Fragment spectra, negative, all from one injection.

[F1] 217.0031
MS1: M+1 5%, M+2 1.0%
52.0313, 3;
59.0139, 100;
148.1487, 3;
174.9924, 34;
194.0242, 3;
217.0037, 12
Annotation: Precursor loses C2H2O to 174.9924. RT = 598 s Energy setting: 77.

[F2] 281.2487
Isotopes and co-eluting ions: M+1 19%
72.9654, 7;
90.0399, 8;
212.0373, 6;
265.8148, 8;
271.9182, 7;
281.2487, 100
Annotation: Ion formula C18H33O2-; adduct and structure open. RT = 598 s Energy setting: 77.

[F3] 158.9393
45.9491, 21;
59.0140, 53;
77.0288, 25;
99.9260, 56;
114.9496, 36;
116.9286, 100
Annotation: Reads as inorganic or metal-containing ion. Estimated probability 0.80. RT = 598 s Energy setting: 77.

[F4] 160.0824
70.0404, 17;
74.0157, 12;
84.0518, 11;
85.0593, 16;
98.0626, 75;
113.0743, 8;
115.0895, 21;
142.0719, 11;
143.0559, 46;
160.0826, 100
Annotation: Precursor loses NH3 to 143.0559, H2O to 142.0719. RT = 599 s Energy setting: 77.

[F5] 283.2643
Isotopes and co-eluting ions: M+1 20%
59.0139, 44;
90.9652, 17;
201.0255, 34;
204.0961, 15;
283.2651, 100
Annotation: Likely formula C18H36O2 ([M-H]-, ion C18H35O2-). RT = 599 s Energy setting: 77.

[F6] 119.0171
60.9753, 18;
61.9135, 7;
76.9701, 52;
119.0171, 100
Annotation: Likely formula C4H8O2S ([M-H]-, ion C4H7O2S-). Estimated probability 0.72. The spectrum may be mixed. RT = 599 s Energy setting: 77.
Fragment ions: m/z 119.0171 C4H7O2S- precursor | m/z 76.9701 CHO2S- (loss of C3H6) | m/z 60.9753 CHOS- (loss of C3H6O)

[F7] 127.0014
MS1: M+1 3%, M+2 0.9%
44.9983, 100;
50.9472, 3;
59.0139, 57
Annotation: Reads as salt cluster ion (C3H4O4Na-). Estimated probability 0.97. RT = 600 s Energy setting: 77.

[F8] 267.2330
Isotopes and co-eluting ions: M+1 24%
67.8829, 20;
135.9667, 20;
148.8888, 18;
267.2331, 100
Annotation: Tentative composition C17H31O2-. RT = 600 s Energy setting: 77.

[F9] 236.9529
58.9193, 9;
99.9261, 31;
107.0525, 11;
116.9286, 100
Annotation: Reads as inorganic or metal-containing ion. Estimated probability 0.65. RT = 601 s Energy setting: 77.

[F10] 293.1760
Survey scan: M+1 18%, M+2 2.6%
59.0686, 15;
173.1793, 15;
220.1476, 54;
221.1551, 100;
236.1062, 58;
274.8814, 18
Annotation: Formula candidates: C17H25O4- (score 0.84, explains 68%). RT = 601 s Energy setting: 77.

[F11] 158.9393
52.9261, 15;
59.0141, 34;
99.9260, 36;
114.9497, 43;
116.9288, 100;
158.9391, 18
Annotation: Reads as inorganic or metal-containing ion. Estimated probability 0.80. RT = 602 s Energy setting: 77.

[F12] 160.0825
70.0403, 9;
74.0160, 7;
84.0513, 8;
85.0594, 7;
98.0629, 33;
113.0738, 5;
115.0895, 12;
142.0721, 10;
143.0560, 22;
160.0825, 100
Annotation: Precursor loses NH3 to 143.0560, H2O to 142.0721. RT = 603 s Energy setting: 77.

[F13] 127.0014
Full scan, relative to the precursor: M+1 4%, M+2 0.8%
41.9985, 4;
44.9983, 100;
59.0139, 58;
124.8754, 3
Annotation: Reads as salt cluster ion (C3H4O4Na-). Estimated probability 0.97. RT = 603 s Energy setting: 77.

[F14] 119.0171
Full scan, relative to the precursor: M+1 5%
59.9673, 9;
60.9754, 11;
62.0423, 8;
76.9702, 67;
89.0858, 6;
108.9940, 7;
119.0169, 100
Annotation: Tentative composition C4H7O2S-. Class: Sulfonyls. Estimated probability 0.51. RT = 603 s Energy setting: 77.
Fragment ions: m/z 119.0169 C4H7O2S- precursor | m/z 76.9702 CHO2S- (loss of C3H6) | m/z 60.9754 CHOS- (loss of C3H6O)

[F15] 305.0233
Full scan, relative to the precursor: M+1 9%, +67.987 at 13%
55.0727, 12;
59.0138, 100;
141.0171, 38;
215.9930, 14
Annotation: Reads as salt cluster ion (C8H12O8Na3-). A better scan would help confirm this. Estimated probability 0.95. RT = 603 s Energy setting: 77.

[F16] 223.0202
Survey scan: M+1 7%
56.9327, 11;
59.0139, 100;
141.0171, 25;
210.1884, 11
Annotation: Reads as salt cluster ion (C6H9O6Na2-). A better scan would help confirm this. Estimated probability 0.95. RT = 604 s Energy setting: 77.

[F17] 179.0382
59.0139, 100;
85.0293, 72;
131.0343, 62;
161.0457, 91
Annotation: Likely formula C6H12O4S ([M-H]-, ion C6H11O4S-). A better scan would help confirm this. Estimated probability 0.71. The spectrum may be mixed. RT = 604 s Energy setting: 77.
Chance of each structure for C6H12O4S [M-H]-: 5-(2-sulfanylethyl)oxolane-2,3,4-triol, OC1OC(CCS)C(O)C1O: 11% | CC(O)(C=S)C(O)C(O)CO: 3% | something else: 86%
Fragment ions: m/z 131.0343 C5H7O4- (loss of CH4S) | m/z 85.0293 C4H5O2- (loss of C2H6O2S) | m/z 59.0139 C2H3O2- (loss of C4H8O2S)

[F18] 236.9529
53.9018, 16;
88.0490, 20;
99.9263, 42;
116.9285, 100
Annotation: Reads as inorganic or metal-containing ion. Estimated probability 0.65. RT = 605 s Energy setting: 77.

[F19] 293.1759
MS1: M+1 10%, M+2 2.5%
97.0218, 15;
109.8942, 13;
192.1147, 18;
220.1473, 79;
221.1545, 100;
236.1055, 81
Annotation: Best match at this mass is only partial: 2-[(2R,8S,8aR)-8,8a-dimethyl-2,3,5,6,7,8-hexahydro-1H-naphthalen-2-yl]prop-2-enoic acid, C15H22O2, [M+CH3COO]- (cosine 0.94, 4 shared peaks). Formula candidates: C17H25O4- (score 0.82, explains 70%). RT = 605 s Energy setting: 77.

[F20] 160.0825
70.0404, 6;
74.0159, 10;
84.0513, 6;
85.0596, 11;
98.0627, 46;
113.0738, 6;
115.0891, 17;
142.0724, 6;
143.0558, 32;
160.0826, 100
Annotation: Precursor loses NH3 to 143.0558, H2O to 142.0724. RT = 606 s Energy setting: 77.

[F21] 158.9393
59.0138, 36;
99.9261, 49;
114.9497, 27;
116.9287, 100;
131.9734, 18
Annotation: Reads as inorganic or metal-containing ion. Estimated probability 0.80. RT = 606 s Energy setting: 77.

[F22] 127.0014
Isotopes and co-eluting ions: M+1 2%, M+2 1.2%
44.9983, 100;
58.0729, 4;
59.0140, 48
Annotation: Reads as salt cluster ion (C3H4O4Na-). A better scan would help confirm this. Estimated probability 0.95. RT = 607 s Energy setting: 77.

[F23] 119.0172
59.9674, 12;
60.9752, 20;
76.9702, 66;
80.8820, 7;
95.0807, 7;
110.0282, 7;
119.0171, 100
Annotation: Tentative composition C4H7O2S-. Class: Sulfonyls. Estimated probability 0.51. The spectrum may be mixed. RT = 607 s Energy setting: 77.
Fragment ions: m/z 119.0171 C4H7O2S- precursor | m/z 76.9702 CHO2S- (loss of C3H6) | m/z 60.9752 CHOS- (loss of C3H6O)

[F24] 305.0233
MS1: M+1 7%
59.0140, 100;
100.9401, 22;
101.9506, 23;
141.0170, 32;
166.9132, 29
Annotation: Reads as salt cluster ion (C8H12O8Na3-). A better scan would help confirm this. Estimated probability 0.95. RT = 607 s Energy setting: 77.

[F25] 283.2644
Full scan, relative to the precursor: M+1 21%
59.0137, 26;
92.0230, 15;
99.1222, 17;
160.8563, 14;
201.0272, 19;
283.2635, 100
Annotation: Likely formula C18H36O2 ([M-H]-, ion C18H35O2-). RT = 607 s Energy setting: 77.

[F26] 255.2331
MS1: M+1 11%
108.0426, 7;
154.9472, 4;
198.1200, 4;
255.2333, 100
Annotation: Tentative composition C16H31O2-. RT = 608 s Energy setting: 77.

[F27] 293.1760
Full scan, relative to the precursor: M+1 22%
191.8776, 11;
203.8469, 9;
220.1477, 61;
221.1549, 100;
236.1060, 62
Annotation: Formula candidates: C17H25O4- (score 0.87, explains 80%). RT = 609 s Energy setting: 77.

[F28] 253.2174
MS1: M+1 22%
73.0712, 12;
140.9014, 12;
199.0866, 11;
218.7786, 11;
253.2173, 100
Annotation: Ion formula C16H29O2-; adduct and structure open. RT = 609 s Energy setting: 77.

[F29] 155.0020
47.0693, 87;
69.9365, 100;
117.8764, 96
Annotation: Tentative composition C3H7O5S-. A better scan would help confirm this. Some main peaks are unassigned, so the spectrum may be mixed. RT = 610 s Energy setting: 77.

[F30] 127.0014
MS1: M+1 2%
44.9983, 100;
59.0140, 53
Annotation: Reads as salt cluster ion (C3H4O4Na-). Estimated probability 0.97. RT = 610 s Energy setting: 77.

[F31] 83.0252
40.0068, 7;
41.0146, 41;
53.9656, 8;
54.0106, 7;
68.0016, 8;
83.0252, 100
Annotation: Likely formula C3H4N2O ([M-H]-, ion C3H3N2O-). Estimated probability 0.79. RT = 610 s Energy setting: 77.
Chance of each structure for C3H4N2O [M-H]-: 1,3-Dihydroimidazol-2-one, O=c1[nH]cc[nH]1: 28% | Cyanoacetamide, N#CCC(N)=O: 6% | something else: 66%
Fragment ions: m/z 83.0252 C3H3N2O- precursor | m/z 68.0016 C2N2O-•

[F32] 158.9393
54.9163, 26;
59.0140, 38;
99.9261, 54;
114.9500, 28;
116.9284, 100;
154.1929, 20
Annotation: Reads as inorganic or metal-containing ion. Estimated probability 0.80. The spectrum may be mixed. RT = 610 s Energy setting: 77.

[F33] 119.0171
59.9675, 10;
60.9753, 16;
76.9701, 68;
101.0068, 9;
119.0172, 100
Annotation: Tentative composition C4H7O2S-. Class: Sulfonyls. Estimated probability 0.51. The spectrum may be mixed. RT = 610 s Energy setting: 77.
Fragment ions: m/z 119.0172 C4H7O2S- precursor | m/z 101.0068 C4H5OS- (loss of H2O) | m/z 76.9701 CHO2S- (loss of C3H6) | m/z 60.9753 CHOS- (loss of C3H6O)

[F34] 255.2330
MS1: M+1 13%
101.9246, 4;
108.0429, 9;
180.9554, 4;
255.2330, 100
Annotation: Ion formula C16H31O2-; adduct and structure open. RT = 611 s Energy setting: 77.

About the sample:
Sample origin: Escherichia coli
Mass spectrometer: Thermo Orbitrap Exploris 240
Sample: treatment: untreated growth control; material: bacterial cell pellet; time: 2 h; strain: clinical isolate; sample source: E coli bacteria medium supernatant; timepoint: 2h
Data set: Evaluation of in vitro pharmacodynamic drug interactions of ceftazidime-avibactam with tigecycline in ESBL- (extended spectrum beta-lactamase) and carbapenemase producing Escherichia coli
